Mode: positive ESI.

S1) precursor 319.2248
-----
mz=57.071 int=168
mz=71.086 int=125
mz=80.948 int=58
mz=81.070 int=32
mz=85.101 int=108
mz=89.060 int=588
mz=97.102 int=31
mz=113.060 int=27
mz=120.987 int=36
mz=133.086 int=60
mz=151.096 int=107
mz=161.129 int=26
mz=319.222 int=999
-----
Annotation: Small ions: 97.102 C7H13+, 89.060 C4H9O2+, 85.101 C6H13+, 81.070 C6H9+, 71.086 C5H11+, 57.071 C4H9+. Formula: undetermined. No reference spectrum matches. It comes off at 6.6 min.

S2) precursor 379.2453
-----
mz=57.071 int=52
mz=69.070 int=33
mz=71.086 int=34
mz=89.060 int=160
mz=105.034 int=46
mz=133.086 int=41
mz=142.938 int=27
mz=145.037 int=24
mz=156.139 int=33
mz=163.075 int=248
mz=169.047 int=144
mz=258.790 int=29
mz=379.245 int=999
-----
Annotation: C20H36NaO5+; most likely C20H36O5 as [M+Na]+. No structure assigned. Another ion of the same compound would help confirm this. (p = 0.76). It comes off at 6.6 min.
Annotated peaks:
  m/z 379.245 precursor
  m/z 169.047 C6H10NaO4+
  m/z 163.075 C10H11O2+
  m/z 105.034 C7H5O+
  m/z 71.086 C5H11+
  m/z 69.070 C5H9+
  m/z 57.071 C4H9+

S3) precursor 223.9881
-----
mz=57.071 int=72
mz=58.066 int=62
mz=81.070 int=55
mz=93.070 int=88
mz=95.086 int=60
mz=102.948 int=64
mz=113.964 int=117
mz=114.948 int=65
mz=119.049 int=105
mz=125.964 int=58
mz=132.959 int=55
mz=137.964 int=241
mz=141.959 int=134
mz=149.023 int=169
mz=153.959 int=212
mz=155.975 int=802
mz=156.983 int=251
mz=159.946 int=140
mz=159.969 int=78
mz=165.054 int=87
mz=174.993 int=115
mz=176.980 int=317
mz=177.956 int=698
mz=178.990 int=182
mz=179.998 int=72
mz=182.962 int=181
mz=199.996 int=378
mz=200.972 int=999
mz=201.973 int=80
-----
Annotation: Reads as inorganic or metal-containing ion. (p = 0.80). It comes off at 6.6 min.

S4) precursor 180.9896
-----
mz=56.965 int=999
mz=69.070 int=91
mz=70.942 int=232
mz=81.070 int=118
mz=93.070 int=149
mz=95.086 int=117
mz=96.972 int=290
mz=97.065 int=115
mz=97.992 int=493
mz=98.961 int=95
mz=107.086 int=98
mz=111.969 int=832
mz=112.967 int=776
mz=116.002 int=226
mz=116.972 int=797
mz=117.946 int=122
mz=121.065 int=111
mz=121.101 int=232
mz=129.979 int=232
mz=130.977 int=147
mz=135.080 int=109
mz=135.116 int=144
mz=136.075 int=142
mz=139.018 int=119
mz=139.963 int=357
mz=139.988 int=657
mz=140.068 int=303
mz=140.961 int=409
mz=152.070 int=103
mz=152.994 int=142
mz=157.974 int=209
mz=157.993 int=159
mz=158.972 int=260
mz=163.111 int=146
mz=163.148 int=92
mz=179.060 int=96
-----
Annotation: Probably not a sample metabolite as such: calcium adduct ion, CaC3H6N2O3Na+. (p = 0.51). It comes off at 6.7 min.

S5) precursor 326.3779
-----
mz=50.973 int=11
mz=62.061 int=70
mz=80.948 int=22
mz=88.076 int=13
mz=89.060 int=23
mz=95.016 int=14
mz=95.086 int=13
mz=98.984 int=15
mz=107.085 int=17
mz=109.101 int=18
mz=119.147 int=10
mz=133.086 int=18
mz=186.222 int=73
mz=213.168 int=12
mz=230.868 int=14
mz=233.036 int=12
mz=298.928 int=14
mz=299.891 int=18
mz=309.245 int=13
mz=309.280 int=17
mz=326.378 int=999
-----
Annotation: Best ion formula, uncertain: C22H48N+. A better scan would help confirm this. It comes off at 6.7 min.

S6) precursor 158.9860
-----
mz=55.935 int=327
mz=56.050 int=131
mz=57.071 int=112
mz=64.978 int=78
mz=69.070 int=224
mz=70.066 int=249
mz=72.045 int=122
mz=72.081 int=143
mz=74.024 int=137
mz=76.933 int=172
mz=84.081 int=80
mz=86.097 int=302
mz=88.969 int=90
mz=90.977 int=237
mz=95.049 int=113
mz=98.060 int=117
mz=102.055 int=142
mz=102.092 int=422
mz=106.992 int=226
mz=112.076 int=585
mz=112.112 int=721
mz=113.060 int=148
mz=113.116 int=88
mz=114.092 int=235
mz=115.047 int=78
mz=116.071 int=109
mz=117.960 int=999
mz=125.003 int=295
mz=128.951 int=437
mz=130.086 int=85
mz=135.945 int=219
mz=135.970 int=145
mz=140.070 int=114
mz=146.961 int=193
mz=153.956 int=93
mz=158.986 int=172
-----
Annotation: Formula: undetermined. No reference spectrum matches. It comes off at 6.7 min.

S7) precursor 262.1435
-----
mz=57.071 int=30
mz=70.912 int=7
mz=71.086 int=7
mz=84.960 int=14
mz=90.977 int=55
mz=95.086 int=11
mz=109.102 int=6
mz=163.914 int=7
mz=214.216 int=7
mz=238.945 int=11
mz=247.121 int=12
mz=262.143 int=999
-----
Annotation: Small ions: 95.086 C7H11+, 71.086 C5H11+, 57.071 C4H9+. Formula: undetermined. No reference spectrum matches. It comes off at 6.7 min.

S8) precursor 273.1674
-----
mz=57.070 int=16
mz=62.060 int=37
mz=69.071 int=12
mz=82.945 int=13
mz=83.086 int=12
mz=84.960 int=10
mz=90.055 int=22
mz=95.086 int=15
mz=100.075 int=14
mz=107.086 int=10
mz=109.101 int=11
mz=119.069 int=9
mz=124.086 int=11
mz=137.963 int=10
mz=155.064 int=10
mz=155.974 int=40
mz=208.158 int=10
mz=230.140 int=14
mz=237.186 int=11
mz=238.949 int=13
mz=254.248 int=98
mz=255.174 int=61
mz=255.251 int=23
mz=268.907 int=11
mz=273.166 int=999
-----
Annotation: Small ions: 109.101 C8H13+, 107.086 C8H11+, 95.086 C7H11+, 83.086 C6H11+, 69.071 C5H9+, 62.060 C2H8NO+, 57.070 C4H9+. Formula: undetermined. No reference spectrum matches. It comes off at 6.7 min.

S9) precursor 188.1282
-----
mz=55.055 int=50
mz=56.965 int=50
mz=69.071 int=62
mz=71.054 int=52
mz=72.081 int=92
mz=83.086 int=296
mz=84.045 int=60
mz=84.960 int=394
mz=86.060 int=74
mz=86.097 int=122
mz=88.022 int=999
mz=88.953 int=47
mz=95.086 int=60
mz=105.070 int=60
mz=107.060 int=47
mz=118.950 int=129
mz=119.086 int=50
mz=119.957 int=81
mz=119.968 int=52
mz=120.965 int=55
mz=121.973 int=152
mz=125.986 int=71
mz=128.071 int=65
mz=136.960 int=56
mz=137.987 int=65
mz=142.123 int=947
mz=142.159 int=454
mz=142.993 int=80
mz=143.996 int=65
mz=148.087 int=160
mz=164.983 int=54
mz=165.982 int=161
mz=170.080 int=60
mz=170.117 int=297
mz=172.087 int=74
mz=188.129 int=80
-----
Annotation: C9H18NO3+; most likely C9H17NO3 as [M+H]+. No structure assigned. It comes off at 6.7 min.

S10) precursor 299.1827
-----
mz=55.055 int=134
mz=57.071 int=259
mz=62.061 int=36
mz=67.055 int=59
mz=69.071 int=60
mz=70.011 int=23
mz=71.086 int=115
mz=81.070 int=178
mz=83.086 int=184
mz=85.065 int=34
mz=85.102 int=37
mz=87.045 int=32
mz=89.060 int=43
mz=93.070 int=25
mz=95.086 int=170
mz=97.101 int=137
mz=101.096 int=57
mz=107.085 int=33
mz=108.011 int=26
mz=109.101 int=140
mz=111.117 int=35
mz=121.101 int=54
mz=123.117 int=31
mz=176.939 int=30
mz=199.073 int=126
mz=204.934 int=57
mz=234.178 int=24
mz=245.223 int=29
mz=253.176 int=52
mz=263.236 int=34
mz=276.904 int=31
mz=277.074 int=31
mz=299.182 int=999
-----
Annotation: Small ions: 123.117 C9H15+, 121.101 C9H13+, 111.117 C8H15+, 109.101 C8H13+, 107.085 C8H11+, 97.101 C7H13+, 95.086 C7H11+, 93.070 C7H9+, 89.060 C4H9O2+, 87.045 C4H7O2+, 85.102 C6H13+, 85.065 C5H9O+, 83.086 C6H11+, 81.070 C6H9+, 71.086 C5H11+, 69.071 C5H9+, 67.055 C5H7+, 62.061 C2H8NO+, 57.071 C4H9+, 55.055 C4H7+. Formula: undetermined. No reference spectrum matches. It comes off at 6.7 min.

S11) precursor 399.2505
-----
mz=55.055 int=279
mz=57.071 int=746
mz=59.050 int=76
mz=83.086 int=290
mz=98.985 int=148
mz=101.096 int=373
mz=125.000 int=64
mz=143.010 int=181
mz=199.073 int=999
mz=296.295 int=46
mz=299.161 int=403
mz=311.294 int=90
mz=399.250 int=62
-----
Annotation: [M+H]+ of C18H39O7P, probably Tri(butoxyethyl)phosphate, CCCCOCCOP(=O)(OCCOCCCC)OCCOCCCC. Likely class: Organic phosphoric acids and derivatives. (p = 0.80). It comes off at 6.7 min.
Chance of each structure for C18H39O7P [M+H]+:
  Tri(butoxyethyl)phosphate, CCCCOCCOP(=O)(OCCOCCCC)OCCOCCCC (0.80)
  none of these (0.20)
Annotated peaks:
  m/z 399.250 precursor
  m/z 299.161 C12H28O6P+ (C6H12O lost)
  m/z 199.073 C6H16O5P+
  m/z 143.010 C2H8O5P+
  m/z 125.000 C2H6O4P+
  m/z 101.096 C6H13O+
  m/z 98.985 H4O4P+
  m/z 83.086 C6H11+
  m/z 59.050 C3H7O+
  m/z 57.071 C4H9+
  m/z 55.055 C4H7+

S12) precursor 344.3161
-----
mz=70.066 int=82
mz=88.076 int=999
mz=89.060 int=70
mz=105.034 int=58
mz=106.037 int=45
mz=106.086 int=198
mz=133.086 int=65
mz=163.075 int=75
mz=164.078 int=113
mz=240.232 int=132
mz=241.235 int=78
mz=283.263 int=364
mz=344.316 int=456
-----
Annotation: Tentatively N,N-bis(2-hydroxyethyl)hexadecanamide, CCCCCCCCCCCCCCCC(=O)N(CCO)CCO or a related isomer (C20H41NO3, [M+H]+). Likely class: Fatty Acyls. (p = 0.53). It comes off at 6.7 min.
Chance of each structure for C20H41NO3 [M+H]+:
  N,N-bis(2-hydroxyethyl)hexadecanamide, CCCCCCCCCCCCCCCC(=O)N(CCO)CCO (0.53)
  none of these (0.47)
Annotated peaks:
  m/z 344.316 precursor
  m/z 283.263 C18H35O2+ (C2H7NO lost)
  m/z 240.232 C15H30NO+ (C5H12O2 lost)
  m/z 106.086 C4H12NO2+
  m/z 88.076 C4H10NO+
  m/z 70.066 C4H8N+

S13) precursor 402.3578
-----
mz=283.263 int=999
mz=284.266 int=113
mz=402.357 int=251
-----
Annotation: Best ion formula, uncertain: C23H48NO4+. (p = 0.76). It comes off at 6.8 min.
Chance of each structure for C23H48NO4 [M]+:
  2-hexadecanoyloxyethyl-bis(2-hydroxyethyl)-methylazanium, CCCCCCCCCCCCCCCC(=O)OCC[N+](C)(CCO)CCO (0.30)
  none of these (0.70)
Annotated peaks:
  m/z 402.357 precursor
  m/z 283.263 C18H35O2+ (C5H13NO2 lost)

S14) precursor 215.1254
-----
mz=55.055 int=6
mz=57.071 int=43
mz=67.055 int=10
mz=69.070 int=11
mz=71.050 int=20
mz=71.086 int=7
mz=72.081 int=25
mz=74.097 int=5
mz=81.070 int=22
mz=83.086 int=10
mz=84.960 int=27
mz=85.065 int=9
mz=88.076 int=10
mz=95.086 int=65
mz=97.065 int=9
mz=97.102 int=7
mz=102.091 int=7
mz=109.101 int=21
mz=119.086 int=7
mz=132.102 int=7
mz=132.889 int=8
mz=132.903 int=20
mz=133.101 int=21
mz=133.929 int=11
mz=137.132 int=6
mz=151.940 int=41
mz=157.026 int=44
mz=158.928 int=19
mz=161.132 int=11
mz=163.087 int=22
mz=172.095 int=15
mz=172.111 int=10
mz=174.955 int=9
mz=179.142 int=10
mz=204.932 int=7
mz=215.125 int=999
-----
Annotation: Best ion formula, uncertain: C9H20NaO4+. It comes off at 6.8 min.

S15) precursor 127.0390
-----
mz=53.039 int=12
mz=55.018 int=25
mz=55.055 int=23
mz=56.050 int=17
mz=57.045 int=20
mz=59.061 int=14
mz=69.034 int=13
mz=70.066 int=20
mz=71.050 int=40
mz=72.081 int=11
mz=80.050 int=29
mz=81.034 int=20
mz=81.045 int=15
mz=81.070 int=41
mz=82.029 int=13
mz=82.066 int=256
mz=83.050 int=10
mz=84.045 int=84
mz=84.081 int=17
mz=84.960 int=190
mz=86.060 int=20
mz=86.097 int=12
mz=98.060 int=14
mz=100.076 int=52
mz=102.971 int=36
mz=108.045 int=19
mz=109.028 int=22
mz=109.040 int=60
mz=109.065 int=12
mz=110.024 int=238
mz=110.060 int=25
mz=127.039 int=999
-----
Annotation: Best ion formula, uncertain: C6H7O3+. A better scan would help confirm this. It comes off at 6.8 min.

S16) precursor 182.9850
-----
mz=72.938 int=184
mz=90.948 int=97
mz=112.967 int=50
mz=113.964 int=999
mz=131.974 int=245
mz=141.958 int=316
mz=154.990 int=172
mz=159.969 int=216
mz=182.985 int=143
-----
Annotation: Reads as inorganic or metal-containing ion. (p = 0.80). It comes off at 6.8 min.

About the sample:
Instrument: Q Exactive
Sample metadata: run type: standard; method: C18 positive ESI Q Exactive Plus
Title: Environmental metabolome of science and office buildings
